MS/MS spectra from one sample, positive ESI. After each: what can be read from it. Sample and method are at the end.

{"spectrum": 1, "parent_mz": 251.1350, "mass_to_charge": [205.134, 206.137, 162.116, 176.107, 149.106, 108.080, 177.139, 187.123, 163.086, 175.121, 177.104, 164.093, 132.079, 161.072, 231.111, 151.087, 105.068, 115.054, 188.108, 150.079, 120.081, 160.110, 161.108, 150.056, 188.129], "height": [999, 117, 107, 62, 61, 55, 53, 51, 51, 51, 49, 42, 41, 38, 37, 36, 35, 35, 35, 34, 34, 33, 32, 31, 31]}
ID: Ranked ion formulas (unconfirmed): C13H19N2O3+, score 0.09. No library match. Elutes at 3.3 min.

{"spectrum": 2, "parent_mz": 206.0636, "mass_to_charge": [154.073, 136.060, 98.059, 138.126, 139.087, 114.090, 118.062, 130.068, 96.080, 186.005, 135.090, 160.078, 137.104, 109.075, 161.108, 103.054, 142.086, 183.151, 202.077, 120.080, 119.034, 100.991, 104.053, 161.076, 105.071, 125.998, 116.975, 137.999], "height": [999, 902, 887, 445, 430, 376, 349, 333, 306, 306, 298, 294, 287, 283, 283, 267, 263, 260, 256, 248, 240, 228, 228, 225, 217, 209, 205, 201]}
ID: No formula scored well. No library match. Elutes at 4.2 min.

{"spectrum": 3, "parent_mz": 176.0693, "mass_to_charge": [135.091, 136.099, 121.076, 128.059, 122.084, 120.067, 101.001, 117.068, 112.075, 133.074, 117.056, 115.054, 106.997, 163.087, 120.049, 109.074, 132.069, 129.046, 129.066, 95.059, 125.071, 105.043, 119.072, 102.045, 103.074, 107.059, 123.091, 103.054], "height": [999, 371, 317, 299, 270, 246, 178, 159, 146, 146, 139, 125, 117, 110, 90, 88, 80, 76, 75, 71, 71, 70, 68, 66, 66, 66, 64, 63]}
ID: Best ion formula, uncertain: C10H10NO2+. Some main peaks are unassigned, so the spectrum may be mixed. Elutes at 4.3 min.

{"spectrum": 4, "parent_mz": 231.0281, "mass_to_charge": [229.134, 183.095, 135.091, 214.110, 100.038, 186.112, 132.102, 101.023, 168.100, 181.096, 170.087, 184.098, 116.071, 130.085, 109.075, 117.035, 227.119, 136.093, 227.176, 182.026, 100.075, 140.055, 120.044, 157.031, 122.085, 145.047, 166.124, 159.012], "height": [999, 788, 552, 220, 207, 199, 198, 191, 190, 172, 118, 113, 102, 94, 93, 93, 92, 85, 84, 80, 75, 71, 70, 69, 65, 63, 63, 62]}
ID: No formula scored well. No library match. Elutes at 4.3 min.

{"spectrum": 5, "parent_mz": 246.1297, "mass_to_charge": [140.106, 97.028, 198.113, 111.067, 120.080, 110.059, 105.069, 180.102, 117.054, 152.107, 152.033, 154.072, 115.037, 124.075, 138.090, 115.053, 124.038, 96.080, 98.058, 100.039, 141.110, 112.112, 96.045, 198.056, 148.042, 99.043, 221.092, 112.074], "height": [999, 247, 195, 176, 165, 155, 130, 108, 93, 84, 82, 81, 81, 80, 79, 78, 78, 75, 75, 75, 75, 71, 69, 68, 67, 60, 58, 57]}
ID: Ranked ion formulas (unconfirmed): C11H20NO5+, score 0.30. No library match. Elutes at 4.3 min.

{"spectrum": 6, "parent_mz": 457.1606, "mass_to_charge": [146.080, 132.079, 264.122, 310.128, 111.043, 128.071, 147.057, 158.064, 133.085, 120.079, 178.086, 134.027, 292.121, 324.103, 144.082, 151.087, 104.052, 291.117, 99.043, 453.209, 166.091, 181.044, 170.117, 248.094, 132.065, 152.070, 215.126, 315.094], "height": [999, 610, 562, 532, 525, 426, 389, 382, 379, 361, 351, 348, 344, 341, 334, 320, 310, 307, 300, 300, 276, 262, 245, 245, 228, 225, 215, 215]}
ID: By mass alone: 146.080 C6H12NO3+. No formula scored well. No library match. Elutes at 4.4 min.

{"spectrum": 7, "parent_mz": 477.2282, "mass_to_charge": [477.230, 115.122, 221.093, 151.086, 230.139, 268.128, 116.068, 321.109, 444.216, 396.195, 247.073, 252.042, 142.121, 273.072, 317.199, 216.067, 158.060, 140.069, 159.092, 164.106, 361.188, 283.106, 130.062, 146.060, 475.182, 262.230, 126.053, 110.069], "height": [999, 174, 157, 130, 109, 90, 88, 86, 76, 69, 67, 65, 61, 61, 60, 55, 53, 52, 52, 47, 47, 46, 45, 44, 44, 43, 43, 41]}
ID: By mass alone: 116.068 C5H10NO2+, 115.122 C6H15N2+. No formula scored well. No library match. Elutes at 4.4 min.

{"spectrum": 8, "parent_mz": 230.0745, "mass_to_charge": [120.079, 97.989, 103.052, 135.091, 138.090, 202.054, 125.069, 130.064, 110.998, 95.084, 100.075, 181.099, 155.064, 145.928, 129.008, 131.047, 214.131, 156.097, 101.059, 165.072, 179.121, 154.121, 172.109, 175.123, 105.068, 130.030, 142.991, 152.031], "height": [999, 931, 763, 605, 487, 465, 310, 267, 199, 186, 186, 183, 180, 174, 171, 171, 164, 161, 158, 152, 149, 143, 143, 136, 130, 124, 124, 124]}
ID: The ion is C11H13NNaO3+. This ion alone may not settle the call. Some main peaks are unassigned, so the spectrum may be mixed. Elutes at 4.5 min.

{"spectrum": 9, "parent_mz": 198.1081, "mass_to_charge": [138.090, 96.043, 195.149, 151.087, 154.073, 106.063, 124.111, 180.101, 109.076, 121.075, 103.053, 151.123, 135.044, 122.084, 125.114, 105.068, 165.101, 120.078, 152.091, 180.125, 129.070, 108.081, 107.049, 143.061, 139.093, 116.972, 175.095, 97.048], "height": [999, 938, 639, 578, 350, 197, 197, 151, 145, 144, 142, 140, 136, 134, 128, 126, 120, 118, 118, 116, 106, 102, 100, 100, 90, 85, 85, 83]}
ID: By mass alone: 151.123 C9H15N2+, 109.076 C6H9N2+, 108.081 C7H10N+. No formula scored well. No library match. Elutes at 4.5 min.

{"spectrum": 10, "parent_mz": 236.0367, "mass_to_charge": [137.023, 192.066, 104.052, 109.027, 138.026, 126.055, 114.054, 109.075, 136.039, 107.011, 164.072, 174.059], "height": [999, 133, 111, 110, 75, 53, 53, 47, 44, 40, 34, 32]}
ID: Ranked ion formulas (unconfirmed): C11H10NO3S+, score 0.78. Top candidate: [M+H]+ of C11H9NO3S. Under C11H10NO3S+: main product ions: 192.066 C10H10NO3+, 137.023 C7H5O3+, 136.039 C7H6NO2+, 109.027 C6H5O2+. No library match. Elutes at 4.8 min.

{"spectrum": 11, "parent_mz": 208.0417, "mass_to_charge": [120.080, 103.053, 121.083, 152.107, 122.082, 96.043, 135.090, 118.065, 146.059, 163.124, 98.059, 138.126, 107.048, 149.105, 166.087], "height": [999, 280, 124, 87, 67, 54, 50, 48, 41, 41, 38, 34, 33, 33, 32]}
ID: Ranked ion formulas (unconfirmed): C10H10NO2S+, score 0.85. Under C10H10NO2S+: peaks explained: 146.059 C9H8NO+, 120.080 C8H10N+, 118.065 C8H8N+, 103.053 C8H7+, 96.043 C5H6NO+. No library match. Elutes at 4.8 min.

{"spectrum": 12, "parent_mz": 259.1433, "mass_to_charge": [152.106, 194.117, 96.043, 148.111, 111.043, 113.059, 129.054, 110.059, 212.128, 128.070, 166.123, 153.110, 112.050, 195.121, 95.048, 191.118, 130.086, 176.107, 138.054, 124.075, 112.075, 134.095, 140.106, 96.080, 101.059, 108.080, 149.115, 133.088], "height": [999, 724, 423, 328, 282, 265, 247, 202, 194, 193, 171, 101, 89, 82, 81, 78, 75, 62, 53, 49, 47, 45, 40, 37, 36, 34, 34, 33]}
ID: Ranked ion formulas (unconfirmed): C15H19N2O2+, score 0.54. Under C15H19N2O2+: fragment formulas: 194.117 C11H16NO2+, 191.118 C11H15N2O+, 176.107 C11H14NO+, 166.123 C10H16NO+, 152.106 C9H14NO+, 148.111 C10H14N+, 140.106 C8H14NO+, 138.054 C7H8NO2+, 134.095 C9H12N+, 130.086 C6H12NO2+, 128.070 C6H10NO2+, 124.075 C7H10NO+, 113.059 C6H9O2+, 112.075 C6H10NO+, 111.043 C6H7O2+, 110.059 C6H8NO+, 96.043 C5H6NO+, 95.048 C6H7O+. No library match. Elutes at 4.8 min.

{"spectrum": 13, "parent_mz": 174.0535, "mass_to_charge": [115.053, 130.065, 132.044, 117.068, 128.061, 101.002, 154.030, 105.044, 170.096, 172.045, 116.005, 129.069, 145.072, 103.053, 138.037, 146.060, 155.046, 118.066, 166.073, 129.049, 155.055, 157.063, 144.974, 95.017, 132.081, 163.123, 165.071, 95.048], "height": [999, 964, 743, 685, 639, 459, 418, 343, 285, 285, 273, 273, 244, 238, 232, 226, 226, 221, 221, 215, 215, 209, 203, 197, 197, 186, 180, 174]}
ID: Ion C10H8NO2+, likely [M+H]+ of C10H7NO2; structure open. Some main peaks are unassigned, so the spectrum may be mixed. Elutes at 4.9 min.

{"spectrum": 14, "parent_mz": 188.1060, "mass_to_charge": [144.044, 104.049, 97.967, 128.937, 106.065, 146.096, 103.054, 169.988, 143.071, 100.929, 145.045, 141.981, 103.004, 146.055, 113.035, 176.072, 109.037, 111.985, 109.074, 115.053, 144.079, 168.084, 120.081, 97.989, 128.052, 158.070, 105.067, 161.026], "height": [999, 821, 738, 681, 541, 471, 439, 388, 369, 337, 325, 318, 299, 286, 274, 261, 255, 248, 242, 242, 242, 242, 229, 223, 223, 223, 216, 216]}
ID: Ion C12H14NO+, likely [M+H]+ of C12H13NO; structure open. Some main peaks are unassigned, so the spectrum may be mixed. Elutes at 4.9 min.

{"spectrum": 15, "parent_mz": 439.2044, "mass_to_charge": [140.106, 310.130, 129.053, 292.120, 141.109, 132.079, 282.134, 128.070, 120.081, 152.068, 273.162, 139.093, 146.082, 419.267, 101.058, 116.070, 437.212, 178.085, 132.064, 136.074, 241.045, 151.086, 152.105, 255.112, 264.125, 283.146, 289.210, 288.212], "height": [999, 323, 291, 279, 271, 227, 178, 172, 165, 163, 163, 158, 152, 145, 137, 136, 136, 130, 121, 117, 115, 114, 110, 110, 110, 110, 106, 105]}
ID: By mass alone: 132.064 C5H10NO3+, 116.070 C5H10NO2+. No formula scored well. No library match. Elutes at 5.0 min.

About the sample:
Organism: Photorhabdus or Xenorhabdus
Instrument: impact
Preparation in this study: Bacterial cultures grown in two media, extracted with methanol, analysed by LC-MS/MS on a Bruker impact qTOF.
Sample metadata: material: bacterial culture extract; extract: methanol; method: Bruker impact qTOF LC-MS/MS
Project: PhotoXeno Thai screen
MassIVE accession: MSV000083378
